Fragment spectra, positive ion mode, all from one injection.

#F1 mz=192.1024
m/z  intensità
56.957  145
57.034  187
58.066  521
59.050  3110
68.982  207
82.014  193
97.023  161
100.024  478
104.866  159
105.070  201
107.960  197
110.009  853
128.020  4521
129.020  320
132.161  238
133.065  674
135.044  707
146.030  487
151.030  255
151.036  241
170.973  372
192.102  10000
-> Best ion formula, uncertain: C11H14NO2+. This ion alone may not settle the call. RT = 132 s

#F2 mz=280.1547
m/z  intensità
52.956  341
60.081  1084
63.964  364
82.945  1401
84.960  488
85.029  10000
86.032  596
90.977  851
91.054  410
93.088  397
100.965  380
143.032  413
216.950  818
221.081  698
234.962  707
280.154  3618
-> Ion formula C15H22NO4+; adduct and structure open. This scan alone may not settle the call. RT = 140 s.
Peak assignments: 280.154: precursor | 221.081: C12H13O4+ | 91.054: C7H7+ | 85.029: C4H5O2+ | 60.081: C3H10N+

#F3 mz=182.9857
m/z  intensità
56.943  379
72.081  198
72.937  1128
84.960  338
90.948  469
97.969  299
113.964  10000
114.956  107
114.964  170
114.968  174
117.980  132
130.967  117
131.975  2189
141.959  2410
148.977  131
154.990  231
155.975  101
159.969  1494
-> Likely inorganic or metal-containing ion. RT = 131 s

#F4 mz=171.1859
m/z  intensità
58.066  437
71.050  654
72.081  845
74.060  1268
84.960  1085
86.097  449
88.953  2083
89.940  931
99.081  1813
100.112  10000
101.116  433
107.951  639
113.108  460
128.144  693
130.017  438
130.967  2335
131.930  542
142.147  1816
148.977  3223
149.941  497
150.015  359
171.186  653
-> Likely formula C10H22N2 ([M+H]+, ion C10H23N2+). RT = 131 s.
Peak assignments: 171.186: precursor | 128.144: C8H18N+ | 113.108: C6H13N2+ | 100.112: C6H14N+ | 86.097: C5H12N+ | 72.081: C4H10N+ | 58.066: C3H8N+

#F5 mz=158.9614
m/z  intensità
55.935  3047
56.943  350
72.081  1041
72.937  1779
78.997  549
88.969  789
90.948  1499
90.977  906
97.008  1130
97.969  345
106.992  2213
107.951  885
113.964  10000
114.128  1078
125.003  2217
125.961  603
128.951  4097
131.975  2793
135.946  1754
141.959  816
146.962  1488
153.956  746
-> Likely inorganic or metal-containing ion. RT = 132 s

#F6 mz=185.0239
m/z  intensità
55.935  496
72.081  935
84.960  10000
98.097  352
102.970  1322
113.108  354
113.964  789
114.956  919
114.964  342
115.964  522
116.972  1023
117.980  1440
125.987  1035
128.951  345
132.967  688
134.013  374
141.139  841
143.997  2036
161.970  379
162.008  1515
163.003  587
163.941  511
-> Likely inorganic or metal-containing ion. RT = 138 s

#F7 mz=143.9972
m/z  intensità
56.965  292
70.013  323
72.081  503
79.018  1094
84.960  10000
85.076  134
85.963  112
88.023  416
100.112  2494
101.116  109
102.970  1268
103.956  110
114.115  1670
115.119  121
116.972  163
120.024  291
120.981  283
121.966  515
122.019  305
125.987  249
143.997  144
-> Fragments with one fitting formula: 79.018 C5H3O+. RT = 132 s

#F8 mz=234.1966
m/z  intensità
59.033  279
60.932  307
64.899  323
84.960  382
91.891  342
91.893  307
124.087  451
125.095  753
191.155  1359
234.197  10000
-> Likely formula C14H23N3 ([M+H]+, ion C14H24N3+). This scan alone may not settle the call. RT = 136 s.
Peak assignments: 234.197: precursor | 191.155: C12H19N2+ | 124.087: C6H10N3+

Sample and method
Organism: Homo sapiens
Instrument: Q Exactive
Material: serum
Study: U19 T1000 Serum Untargeted Metabolomics
